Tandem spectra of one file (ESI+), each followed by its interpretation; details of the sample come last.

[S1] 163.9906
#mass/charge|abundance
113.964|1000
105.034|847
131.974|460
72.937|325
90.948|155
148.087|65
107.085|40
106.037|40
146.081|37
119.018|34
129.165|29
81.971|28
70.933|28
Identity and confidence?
Likely inorganic or metal-containing ion. (p = 0.80). It comes off at 150 s.

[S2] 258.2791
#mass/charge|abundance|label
258.279|1000|precursor
234.952|606|
57.070|499|C4H9+
240.268|435|C16H34N+ loss of H2O
71.086|392|C5H11+
85.101|264|C6H13+
69.070|74|C5H9+
97.101|66|C7H13+
83.086|59|C6H11+
84.081|50|C5H10N+
55.055|50|C4H7+
86.096|38|C5H12N+
240.232|36|
210.257|35|
Identity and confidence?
Composition C16H36NO+; not identified further. (p = 0.98). It comes off at 140 s.
Chance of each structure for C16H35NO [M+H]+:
- 3-(aminomethyl)-2-methyltetradecan-4-ol, CCCCCCCCCCC(O)C(CN)C(C)C (14%)
- 1-aminohexadecan-2-ol, CCCCCCCCCCCCCCC(O)CN (5%)
- none of these (81%)

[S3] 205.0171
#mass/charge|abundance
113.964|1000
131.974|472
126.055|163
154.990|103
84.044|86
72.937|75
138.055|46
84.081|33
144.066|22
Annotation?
Likely inorganic or metal-containing ion. (p = 0.80). It comes off at 141 s.

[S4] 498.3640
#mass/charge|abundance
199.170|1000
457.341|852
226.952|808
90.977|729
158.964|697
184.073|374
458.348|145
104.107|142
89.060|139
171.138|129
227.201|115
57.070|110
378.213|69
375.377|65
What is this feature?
No formula scored well. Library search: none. It comes off at 150 s.

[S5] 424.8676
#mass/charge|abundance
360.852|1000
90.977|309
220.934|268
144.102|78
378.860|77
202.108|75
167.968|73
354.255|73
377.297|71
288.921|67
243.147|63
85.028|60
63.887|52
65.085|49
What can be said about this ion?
Likely inorganic or metal-containing ion. (p = 0.80). It comes off at 141 s.

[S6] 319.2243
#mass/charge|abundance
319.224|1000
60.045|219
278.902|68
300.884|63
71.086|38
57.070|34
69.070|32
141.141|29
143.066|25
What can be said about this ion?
No formula scored well. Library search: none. It comes off at 151 s.

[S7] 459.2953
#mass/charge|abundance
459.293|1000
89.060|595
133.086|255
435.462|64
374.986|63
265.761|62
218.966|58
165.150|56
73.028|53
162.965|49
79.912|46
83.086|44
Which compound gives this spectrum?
Candidate ion formulas, none certain: C24H43O8+ (score 0.36, explains 51%). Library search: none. It comes off at 150 s.

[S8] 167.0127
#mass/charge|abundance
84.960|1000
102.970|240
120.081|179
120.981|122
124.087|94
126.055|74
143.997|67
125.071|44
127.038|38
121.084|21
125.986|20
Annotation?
Likely calcium adduct ion: CaC5H7N2O2+. A better scan would help confirm this. (p = 0.84). It comes off at 150 s.

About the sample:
MS platform: Q Exactive
Study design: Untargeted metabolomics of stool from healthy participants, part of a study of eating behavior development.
Method: C18 RP-UHPLC, Q Exactive, positive mode
Run type: blank
Project: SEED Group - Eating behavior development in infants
Tags: Metabolomics
Repository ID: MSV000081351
